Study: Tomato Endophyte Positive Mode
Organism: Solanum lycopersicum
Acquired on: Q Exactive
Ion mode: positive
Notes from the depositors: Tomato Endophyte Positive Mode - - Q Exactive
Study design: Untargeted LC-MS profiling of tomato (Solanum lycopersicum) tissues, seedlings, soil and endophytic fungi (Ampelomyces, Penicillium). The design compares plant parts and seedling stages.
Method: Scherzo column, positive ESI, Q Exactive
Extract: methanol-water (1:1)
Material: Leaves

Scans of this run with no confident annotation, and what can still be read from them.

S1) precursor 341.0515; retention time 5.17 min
++++ >50%: 115.0366 [C3H8NaO3+] | +++ 15-50%: 341.0490 [precursor]	230.9935	249.0039 [C6H10NaO7S+ loss of C3H8O3] | ++ 4-15%: 149.0211	212.9826 | + <4%: 121.0646	303.1036	146.9723	179.0332
[M+Na]+ of C9H18O10S; probably O=S(=O)(O)CC1OC(OCC(O)CO)C(O)C(O)C1O or a near isomer. Estimated probability 0.71.
Chance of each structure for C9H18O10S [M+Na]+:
- O=S(=O)(O)CC1OC(OCC(O)CO)C(O)C(O)C1O (0.71)
- O=S(=O)(O)CC1OC(OC(CO)CO)C(O)C(O)C1O (0.13)
- other (0.16)

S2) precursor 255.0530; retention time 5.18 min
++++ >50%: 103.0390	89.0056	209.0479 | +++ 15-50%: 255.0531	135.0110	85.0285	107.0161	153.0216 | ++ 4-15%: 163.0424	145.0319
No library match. Candidate ion formulas, none certain: C8H15O7S+ (97% of fragment height). Assuming C8H15O7S+: fragment formulas: 209.0479 C7H13O5S+, 163.0424 C6H11O3S+, 153.0216 C4H9O4S+, 145.0319 C6H9O2S+, 135.0110 C4H7O3S+, 107.0161 C3H7O2S+, 103.0390 C4H7O3+, 89.0056 C3H5OS+, 85.0285 C4H5O2+. Precursor loses CH2O2 to 209.0479.

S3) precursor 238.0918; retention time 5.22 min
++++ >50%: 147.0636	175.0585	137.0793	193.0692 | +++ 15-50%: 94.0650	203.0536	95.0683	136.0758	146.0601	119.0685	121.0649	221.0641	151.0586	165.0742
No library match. No formula scored well.

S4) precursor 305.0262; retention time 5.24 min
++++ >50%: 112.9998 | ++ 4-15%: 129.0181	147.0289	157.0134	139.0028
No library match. Candidate ion formulas, none certain: C7H14O11P+ (89% of fragment height); C12H10NaO8+ (89% of fragment height). Assuming C7H14O11P+: main product ions: 157.0134 C6H5O5+, 147.0289 C5H7O5+, 129.0181 C5H5O4+, 112.9998 CH6O4P+.

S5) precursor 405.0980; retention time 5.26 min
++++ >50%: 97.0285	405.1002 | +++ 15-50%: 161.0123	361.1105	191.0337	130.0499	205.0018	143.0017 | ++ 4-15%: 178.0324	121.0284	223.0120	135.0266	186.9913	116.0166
Likely calcium adduct ion: CaC11H27NO10S+. Estimated probability 0.55.

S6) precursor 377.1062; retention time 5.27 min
++++ >50%: 377.1039 [precursor] | +++ 15-50%: 201.0734 [C7H14NaO5+ loss of C6H8O6] | ++ 4-15%: 333.1152 [C12H22NaO9+ loss of CO2] | + <4%: 215.0159 [C6H8NaO7+ loss of C7H14O4]	359.1170	231.0839 [C8H16NaO6+ loss of C5H6O5]	255.1051	264.9718	154.0502	291.1043 [C10H20NaO8+ loss of C3H2O3]	228.0872	201.1243	282.9818	112.9998
Likely formula C13H22O11 ([M+Na]+, ion C13H22NaO11+). A better scan would help confirm this. Estimated probability 0.80.

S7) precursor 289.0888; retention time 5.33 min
++++ >50%: 243.0475 [C8H12NaO7+ loss of C2H6O]	157.0472 [C5H10NaO4+ loss of C5H8O4] | +++ 15-50%: 289.0892 [precursor] | ++ 4-15%: 98.9842	127.0391 [C6H7O3+ loss of C4H11NaO5]	127.0156 | + <4%: 155.0312
Likely formula C10H18O8 ([M+Na]+, ion C10H18NaO8+). Class: Organooxygen compounds. Estimated probability 0.78.

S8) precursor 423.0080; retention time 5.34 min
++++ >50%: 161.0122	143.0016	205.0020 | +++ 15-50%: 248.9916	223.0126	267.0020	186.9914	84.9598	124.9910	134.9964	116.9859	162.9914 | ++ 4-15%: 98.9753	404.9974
Likely metal adduct ion. Estimated probability 0.62.

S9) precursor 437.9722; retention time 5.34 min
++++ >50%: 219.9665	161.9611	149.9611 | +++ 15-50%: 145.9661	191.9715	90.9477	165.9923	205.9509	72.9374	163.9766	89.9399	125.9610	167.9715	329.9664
Likely inorganic or metal-containing ion. Estimated probability 0.80.

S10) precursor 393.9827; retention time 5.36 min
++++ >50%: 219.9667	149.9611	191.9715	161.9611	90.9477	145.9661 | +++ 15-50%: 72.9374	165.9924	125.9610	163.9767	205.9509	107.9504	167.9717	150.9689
Likely inorganic or metal-containing ion. Estimated probability 0.80.

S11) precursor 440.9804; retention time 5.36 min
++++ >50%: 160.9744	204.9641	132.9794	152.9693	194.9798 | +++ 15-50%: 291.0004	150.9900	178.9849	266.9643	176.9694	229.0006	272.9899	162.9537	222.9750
Likely inorganic or metal-containing ion. Estimated probability 0.80.

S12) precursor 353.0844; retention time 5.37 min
++++ >50%: 173.0210 [C8H6NaO3+ loss of C6H12O6]	203.0525 [C6H12NaO6+ loss of C8H6O3]	353.0845 [precursor] | +++ 15-50%: 191.0314 [C8H8NaO4+ loss of C6H10O5]	145.0260 [C7H6NaO2+] | ++ 4-15%: 185.0424 [C6H10NaO5+ loss of C8H8O4]
Likely formula C14H18O9 ([M+Na]+, ion C14H18NaO9+). Estimated probability 0.81.
Chance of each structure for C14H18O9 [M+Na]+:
- O=C(O)C(OC1OC(CO)C(O)C(O)C1O)c1ccc(O)cc1 (in silico) (0.16)
- other (0.84)

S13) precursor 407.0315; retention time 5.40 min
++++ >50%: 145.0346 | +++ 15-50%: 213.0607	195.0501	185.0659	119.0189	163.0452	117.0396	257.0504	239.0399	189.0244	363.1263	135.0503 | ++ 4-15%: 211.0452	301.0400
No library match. Candidate ion formulas, none certain: C18H10F3N2O4S+ (80% of fragment height). Top candidate: [M+H]+ of C18H9F3N2O4S.

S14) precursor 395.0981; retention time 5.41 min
++++ >50%: 273.0579 [C9H14NaO8+ loss of C4H10O2S] | +++ 15-50%: 185.0422 | ++ 4-15%: 395.0989 [precursor]	233.0266 [C6H10NaO8+ loss of C7H14O2S]	111.0053 [C3H4NaO3+] | + <4%: 220.9695	149.9610	163.0392	161.9611	90.9478	219.9666	191.9713	307.0815	72.9374
Best ion formula, uncertain: C13H24NaO10S+. Estimated probability 0.72.

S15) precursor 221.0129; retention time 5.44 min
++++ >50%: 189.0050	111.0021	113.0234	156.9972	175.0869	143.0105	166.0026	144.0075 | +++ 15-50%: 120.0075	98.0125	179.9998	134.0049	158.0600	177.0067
Likely calcium adduct ion: CaC6H12NO3Cl+. Estimated probability 0.60.

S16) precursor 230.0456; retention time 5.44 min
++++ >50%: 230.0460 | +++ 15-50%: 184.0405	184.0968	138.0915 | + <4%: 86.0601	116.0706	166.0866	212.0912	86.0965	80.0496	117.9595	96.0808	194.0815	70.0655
Best ion formula, uncertain: C7H13NNaO4S+.

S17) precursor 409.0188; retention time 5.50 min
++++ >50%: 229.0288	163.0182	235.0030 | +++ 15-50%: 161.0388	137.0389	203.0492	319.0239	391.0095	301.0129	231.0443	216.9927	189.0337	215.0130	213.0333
Likely metal adduct ion. Estimated probability 0.76.

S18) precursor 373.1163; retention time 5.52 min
++++ >50%: 211.0636 [C7H15O5S+ loss of C6H10O5] | +++ 15-50%: 193.0530 [C7H13O4S+ loss of C6H12O6]	120.9955 [C3H5O3S+] | ++ 4-15%: 105.0369 [C4H9OS+]	147.0474 [C6H11O2S+]	87.0264 [C4H7S+]	85.0286 [C4H5O2+]	93.0006 [C2H5O2S+] | + <4%: 89.0235	73.0287	121.0316	74.9901	139.0057
Likely formula C13H24O10S ([M+H]+, ion C13H25O10S+). Estimated probability 0.82.

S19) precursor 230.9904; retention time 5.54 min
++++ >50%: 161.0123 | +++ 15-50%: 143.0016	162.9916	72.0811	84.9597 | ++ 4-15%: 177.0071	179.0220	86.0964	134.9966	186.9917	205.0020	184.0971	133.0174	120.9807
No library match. No formula scored well.

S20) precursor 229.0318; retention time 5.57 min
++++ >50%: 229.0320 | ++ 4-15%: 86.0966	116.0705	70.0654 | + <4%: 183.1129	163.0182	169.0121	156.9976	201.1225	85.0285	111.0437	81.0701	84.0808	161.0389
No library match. Candidate ion formulas, none certain: C5H13N2O4S2+ (42% of fragment height). Low-mass fragments fit 85.0285 C4H5O2+.

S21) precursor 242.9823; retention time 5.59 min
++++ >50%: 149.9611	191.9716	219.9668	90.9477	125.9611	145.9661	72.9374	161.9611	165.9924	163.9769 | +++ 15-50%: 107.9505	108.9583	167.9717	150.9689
Likely inorganic or metal-containing ion. Estimated probability 0.80.

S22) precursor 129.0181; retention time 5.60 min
++++ >50%: 87.0078 [C3H3O3+ loss of C2H2O]	129.0182 [precursor] | ++ 4-15%: 84.0445	83.0492	111.0440 | + <4%: 105.0184	71.0492	111.0081	97.0073	85.0286	83.0129	118.9671
Best ion formula, uncertain: C5H5O4+. Estimated probability 0.79.
Chance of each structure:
- 2-methylidene-1,3-dioxane-4,6-dione, C=C1OC(=O)CC(=O)O1 as [M+H]+ (0.04)
- Acetonedicarboxylic acid, O=C(O)CC(=O)CC(=O)O as [M+H-H2O]+ (0.04)
- 3-acetyloxy-3-oxopropanoic acid, CC(=O)OC(=O)CC(=O)O as [M+H-H2O]+ (0.04)
- 1,4-dioxepine-5,7-dione, O=C1CC(=O)OC=CO1 as [M+H]+ (0.03)
- other (0.85)

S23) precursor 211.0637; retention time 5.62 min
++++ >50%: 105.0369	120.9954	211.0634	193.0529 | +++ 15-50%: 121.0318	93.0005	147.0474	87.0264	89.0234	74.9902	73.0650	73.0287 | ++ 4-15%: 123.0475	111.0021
Best ion formula, uncertain: C6H12NO7+. The selected precursor is its M+1 isotope peak.

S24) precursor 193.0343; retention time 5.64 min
++++ >50%: 129.0182 [C5H5O4+ loss of CH2O2 + H2O] | +++ 15-50%: 139.0026	105.0335	157.0133 [C6H5O5+ loss of 2 H2O]	176.1071	111.0077 [C5H3O3+ loss of CH6O4] | ++ 4-15%: 72.0811	87.0078 [C3H3O3+ loss of C3H6O4]	115.0027 [C4H3O4+ loss of C2H6O3] | + <4%: 147.0290	134.0598
Likely Citric acid, O=C(O)CC(O)(CC(=O)O)C(=O)O (C6H8O7, [M+H]+). Estimated probability 0.87.
Chance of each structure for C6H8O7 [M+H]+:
- Citric acid, O=C(O)CC(O)(CC(=O)O)C(=O)O (0.87)
- other (0.13)

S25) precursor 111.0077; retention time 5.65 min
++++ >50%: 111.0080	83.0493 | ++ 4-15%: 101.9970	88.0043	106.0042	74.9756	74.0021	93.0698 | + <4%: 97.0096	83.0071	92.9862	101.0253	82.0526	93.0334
Ion formula C5H3O3+; adduct and structure open. Possibly formed in the source.

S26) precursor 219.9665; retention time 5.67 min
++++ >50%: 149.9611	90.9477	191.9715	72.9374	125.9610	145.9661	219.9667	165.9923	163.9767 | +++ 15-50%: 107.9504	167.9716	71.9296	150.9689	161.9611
Likely inorganic or metal-containing ion. Estimated probability 0.80.

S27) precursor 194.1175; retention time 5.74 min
++++ >50%: 194.1177 [precursor]	135.0441 [C8H7O2+ loss of C3H9N] | ++ 4-15%: 107.0492 [C7H7O+ loss of C4H9NO]	177.1104	106.0368	105.0336 [C7H5O+ loss of C4H11NO]
Tentatively (4-carboxyphenyl)methyl-trimethylazanium, C[N+](C)(C)Cc1ccc(C(=O)O)cc1 or a related isomer (C11H16NO2, [M]+). Estimated probability 0.51.
Chance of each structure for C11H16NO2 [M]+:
- (4-carboxyphenyl)methyl-trimethylazanium, C[N+](C)(C)Cc1ccc(C(=O)O)cc1 (0.44)
- (3-carboxyphenyl)methyl-trimethylazanium, C[N+](C)(C)Cc1cccc(C(=O)O)c1 (0.06)
- other (0.50)

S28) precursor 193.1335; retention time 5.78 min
++++ >50%: 105.0335 [C7H5O+ benzoyl]	176.1071 [C11H14NO+ loss of NH3] | +++ 15-50%: 72.0811 [C4H10N+ (*CCCCN)]	193.1336 [precursor] | ++ 4-15%: 134.0600 [C8H8NO+ (*CNC(=O)c1ccccc1)]	129.0182 | + <4%: 95.0491	122.0599
Likely Aminobutyl benzamide, NCCCCNC(=O)c1ccccc1 (C11H16N2O, [M+H]+). Estimated probability 0.74.
Chance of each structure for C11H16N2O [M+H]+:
- Aminobutyl benzamide, NCCCCNC(=O)c1ccccc1 (0.74)
- other (0.26)

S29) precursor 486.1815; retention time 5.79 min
++++ >50%: 203.0549 [C8H11O6+]	387.0920 [C16H19O11+ loss of C2H13NO3] | +++ 15-50%: 405.1031 [C16H21O12+ loss of C2H11NO2]	101.0235 [C4H5O3+]	157.0133 [C6H5O5+]	175.0238 [C6H7O6+]	129.0546 [C6H9O3+]	129.0181 [C5H5O4+]	111.0080 [C5H3O3+] | ++ 4-15%: 185.0439 [C8H9O5+]	157.0494 [C7H9O4+]	486.1769 [precursor]	441.1216	359.1023
Likely formula C18H28O14 ([M+NH4]+, ion C18H32NO14+). Estimated probability 0.86.
